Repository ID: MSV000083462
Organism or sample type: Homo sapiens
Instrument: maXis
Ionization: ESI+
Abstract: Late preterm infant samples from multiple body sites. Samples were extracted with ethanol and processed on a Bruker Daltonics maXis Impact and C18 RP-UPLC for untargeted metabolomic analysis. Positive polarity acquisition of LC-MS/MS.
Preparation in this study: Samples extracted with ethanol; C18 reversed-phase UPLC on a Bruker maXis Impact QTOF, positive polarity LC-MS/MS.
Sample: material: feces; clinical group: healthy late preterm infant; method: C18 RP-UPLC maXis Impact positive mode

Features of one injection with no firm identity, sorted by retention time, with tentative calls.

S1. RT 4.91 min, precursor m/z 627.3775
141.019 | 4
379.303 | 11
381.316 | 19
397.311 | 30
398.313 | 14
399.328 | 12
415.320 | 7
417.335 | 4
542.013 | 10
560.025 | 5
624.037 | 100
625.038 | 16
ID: Tentative composition C33H55O11+. Much of the strong signal is not assigned to this ion.

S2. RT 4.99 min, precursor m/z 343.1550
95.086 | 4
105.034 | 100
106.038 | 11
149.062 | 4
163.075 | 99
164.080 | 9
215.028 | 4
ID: Tentatively Di(propylene glycol) dibenzoate, CC(COCC(C)OC(=O)c1ccccc1)OC(=O)c1ccccc1 (C20H22O5, [M+H]+). Likely class: Benzene and substituted derivatives.
Fragment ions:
  95.086 C7H11+
  105.034 C7H5O+
  149.062 C9H9O2+ (loss of C11H14O3)
  163.075 C10H11O2+ (loss of C10H12O3)
Chance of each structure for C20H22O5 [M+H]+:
  Di(propylene glycol) dibenzoate, CC(COCC(C)OC(=O)c1ccccc1)OC(=O)c1ccccc1 0.60
  2-(2-benzoyloxypropoxy)propyl benzoate, CC(COC(=O)c1ccccc1)OCC(C)OC(=O)c1ccccc1 0.11
  3-(3-benzoyloxypropoxy)propyl benzoate, O=C(OCCCOCCCOC(=O)c1ccccc1)c1ccccc1 0.10
  2-(1-benzoyloxypropan-2-yloxy)propyl benzoate, CC(COC(=O)c1ccccc1)OC(C)COC(=O)c1ccccc1 0.09
  none of these 0.10

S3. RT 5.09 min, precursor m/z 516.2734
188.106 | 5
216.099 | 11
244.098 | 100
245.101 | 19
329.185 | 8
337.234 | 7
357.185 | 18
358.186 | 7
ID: Formula candidates: C25H43NO8P+ (100% of fragment height).

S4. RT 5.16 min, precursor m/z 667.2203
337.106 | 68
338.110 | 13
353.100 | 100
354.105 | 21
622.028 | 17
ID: Formula candidates: C31H39O16+ (82% of fragment height); C38H35O11+ (82% of fragment height).

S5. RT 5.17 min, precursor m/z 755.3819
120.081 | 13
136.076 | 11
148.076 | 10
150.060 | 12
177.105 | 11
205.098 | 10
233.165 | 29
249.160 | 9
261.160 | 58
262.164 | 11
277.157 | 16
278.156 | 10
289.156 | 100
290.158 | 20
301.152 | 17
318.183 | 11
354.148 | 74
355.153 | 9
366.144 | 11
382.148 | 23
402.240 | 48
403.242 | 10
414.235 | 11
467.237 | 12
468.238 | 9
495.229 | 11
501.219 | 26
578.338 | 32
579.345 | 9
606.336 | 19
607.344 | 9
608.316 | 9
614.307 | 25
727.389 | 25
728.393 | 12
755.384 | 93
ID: Likely formula C38H54N6O8S ([M+H]+, ion C38H55N6O8S+).
Fragment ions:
  120.081 C8H10N+
  136.076 C8H10NO+
  148.076 C9H10NO+
  150.060 C5H12NO2S+
  205.098 C11H13N2O2+
  233.165 C14H21N2O+
  249.160 C14H21N2O2+
  261.160 C15H21N2O2+
  727.389 C37H55N6O7S+ (loss of CO)
  755.384 C38H55N6O8S+ precursor

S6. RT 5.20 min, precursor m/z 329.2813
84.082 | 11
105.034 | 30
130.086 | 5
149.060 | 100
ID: Tentative composition C18H37N2O3+. Likely class: Carboxylic acids and derivatives. This scan alone may not settle the call.
Fragment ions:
  84.082 C5H10N+
  105.034 C7H5O+
  130.086 C6H12NO2+ (loss of C12H25NO)
  149.060 C9H9O2+ (loss of C9H28N2O)
Chance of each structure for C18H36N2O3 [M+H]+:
  Lauroyl Lysine, CCCCCCCCCCCC(=O)NCCCCC(N)C(=O)O 0.06
  Lys-C12:0, CCCCCCCCCCCC(=O)NC(CCCCN)C(=O)O 0.05
  none of these 0.89

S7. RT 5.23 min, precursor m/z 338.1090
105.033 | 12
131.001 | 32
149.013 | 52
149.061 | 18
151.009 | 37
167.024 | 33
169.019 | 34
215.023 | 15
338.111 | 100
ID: Tentative composition C18H18NaO5+. The selected precursor is its M+1 isotope peak.

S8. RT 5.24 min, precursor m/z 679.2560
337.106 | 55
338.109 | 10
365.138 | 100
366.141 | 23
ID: Formula candidates: C40H39O10+ (96% of fragment height).

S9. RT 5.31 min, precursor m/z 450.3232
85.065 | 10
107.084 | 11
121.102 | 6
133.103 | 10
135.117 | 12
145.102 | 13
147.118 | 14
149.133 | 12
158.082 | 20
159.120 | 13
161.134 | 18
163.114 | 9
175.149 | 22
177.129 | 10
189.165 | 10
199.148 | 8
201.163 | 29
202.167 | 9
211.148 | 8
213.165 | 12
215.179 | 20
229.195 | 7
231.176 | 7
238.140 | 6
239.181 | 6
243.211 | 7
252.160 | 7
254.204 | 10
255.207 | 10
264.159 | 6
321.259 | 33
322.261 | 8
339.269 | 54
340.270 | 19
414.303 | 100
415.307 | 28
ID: Likely glycodeoxycholic acid, CC(CCC(=O)NCC(=O)O)C1CCC2C3CCC4CC(O)CCC4(C)C3CC(O)C12C or a close isomer (C26H43NO5, [M+H]+).
Fragment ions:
  85.065 C5H9O+
  107.084 C8H11+
  121.102 C9H13+
  133.103 C10H13+
  135.117 C10H15+
  145.102 C11H13+
  147.118 C11H15+
  149.133 C11H17+
  158.082 C7H12NO3+
  161.134 C12H17+
  175.149 C13H19+
  177.129 C12H17O+
  189.165 C14H21+
  199.148 C15H19+
  201.163 C15H21+
  211.148 C16H19+
  213.165 C16H21+
  215.179 C16H23+
  229.195 C17H25+
  231.176 C16H23O+
  239.181 C18H23+
  243.211 C18H27+
  252.160 C14H22NO3+ (loss of C12H22O2)
  264.159 C15H22NO3+ (loss of C11H22O2)
  321.259 C24H33+ (loss of C2H11NO5)
  339.269 C24H35O+ (loss of C2H9NO4)
  414.303 C26H40NO3+ (loss of 2 H2O)
Chance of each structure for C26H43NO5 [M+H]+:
  glycodeoxycholic acid, CC(CCC(=O)NCC(=O)O)C1CCC2C3CCC4CC(O)CCC4(C)C3CC(O)C12C 0.22
  none of these 0.78

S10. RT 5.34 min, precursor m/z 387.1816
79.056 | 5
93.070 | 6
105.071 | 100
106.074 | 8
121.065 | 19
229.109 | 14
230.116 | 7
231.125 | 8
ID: Likely formula C22H26O6 ([M+H]+, ion C22H27O6+).
Fragment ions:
  93.070 C7H9+
  105.071 C8H9+
  121.065 C8H9O+
  229.109 C11H17O5+ (loss of C11H10O)
  231.125 C11H19O5+ (loss of C11H8O)
Chance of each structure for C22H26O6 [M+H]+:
  Cc1ccc(C2OC3COC(c4ccc(C)cc4)OC3C(C(O)CO)O2)cc1 0.51
  Cc1ccc(C2OCC(C3OC(c4ccc(C)cc4)OC3C(O)CO)O2)cc1 0.05
  Cc1ccc(C2OCC(C(O)C(O)C3COC(c4ccc(C)cc4)O3)O2)cc1 0.04
  none of these 0.40

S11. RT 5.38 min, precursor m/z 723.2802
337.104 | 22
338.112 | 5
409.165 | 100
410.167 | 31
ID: Formula candidates: C42H43O11+ (100% of fragment height).

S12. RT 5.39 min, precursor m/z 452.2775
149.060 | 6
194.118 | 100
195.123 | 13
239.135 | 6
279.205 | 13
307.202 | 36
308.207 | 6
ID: Formula candidates: C21H43NO7P+ (95% of fragment height); C23H38N3O6+ (95% of fragment height).

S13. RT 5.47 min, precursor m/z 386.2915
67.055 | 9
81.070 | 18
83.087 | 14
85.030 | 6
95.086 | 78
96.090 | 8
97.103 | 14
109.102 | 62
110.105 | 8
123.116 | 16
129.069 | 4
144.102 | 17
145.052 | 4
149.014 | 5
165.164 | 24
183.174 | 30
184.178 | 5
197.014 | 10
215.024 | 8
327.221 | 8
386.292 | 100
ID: Likely formula C21H39NO5 ([M+H]+, ion C21H40NO5+).
Fragment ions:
  67.055 C5H7+
  81.070 C6H9+
  83.087 C6H11+
  85.030 C4H5O2+
  95.086 C7H11+
  97.103 C7H13+
  109.102 C8H13+
  123.116 C9H15+
  129.069 C10H9+
  144.102 C7H14NO2+
  165.164 C12H21+
  183.174 C12H23O+
  327.221 C18H31O5+ (loss of C3H9N)
  386.292 C21H40NO5+ precursor

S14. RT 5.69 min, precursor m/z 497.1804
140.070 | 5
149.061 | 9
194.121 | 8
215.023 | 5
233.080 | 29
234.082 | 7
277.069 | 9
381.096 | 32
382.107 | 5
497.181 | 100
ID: Likely formula C25H30O9 ([M+Na]+, ion C25H30NaO9+). Likely class: Benzene and substituted derivatives.
Fragment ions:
  149.061 C9H9O2+
  381.096 C19H18NaO7+ (loss of C6H12O2)
  497.181 C25H30NaO9+ precursor

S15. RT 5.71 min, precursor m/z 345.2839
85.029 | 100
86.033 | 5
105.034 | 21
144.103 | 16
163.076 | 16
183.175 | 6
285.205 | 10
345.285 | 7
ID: Tentative composition C19H38NO4+. The selected precursor is its M+1 isotope peak.

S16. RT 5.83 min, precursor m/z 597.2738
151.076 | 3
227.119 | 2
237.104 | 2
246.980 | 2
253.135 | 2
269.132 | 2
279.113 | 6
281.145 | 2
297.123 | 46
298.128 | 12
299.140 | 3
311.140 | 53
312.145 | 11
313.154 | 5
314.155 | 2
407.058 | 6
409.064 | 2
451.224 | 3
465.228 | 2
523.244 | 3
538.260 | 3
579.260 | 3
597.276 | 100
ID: Likely formula C34H36N4O6 ([M+H]+, ion C34H37N4O6+). Likely class: Tetrapyrroles and derivatives.
Fragment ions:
  151.076 C9H11O2+
  227.119 C14H15N2O+
  237.104 C15H13N2O+
  253.135 C16H17N2O+
  281.145 C9H21N4O6+
  299.140 C17H19N2O3+
  311.140 C18H19N2O3+
  314.155 C22H20NO+
  579.260 C34H35N4O5+ (loss of H2O)
  597.276 C34H37N4O6+ precursor
Chance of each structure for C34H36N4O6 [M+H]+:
  C=CC1=C(C)C(C=c2[nH]c(=Cc3[nH]c(C=C4NC(=O)C(C)=C4C=C)c(C)c3CCC(=O)O)c(CCC(=O)OC)c2C)=NC1=O (in silico) 0.05
  C=CC1=C(C)C(C=c2[nH]c(=Cc3[nH]c(C=C4NC(=O)C(C)=C4C=C)c(C)c3CCC(=O)OC)c(CCC(=O)O)c2C)=NC1=O (in silico) 0.05
  none of these 0.90
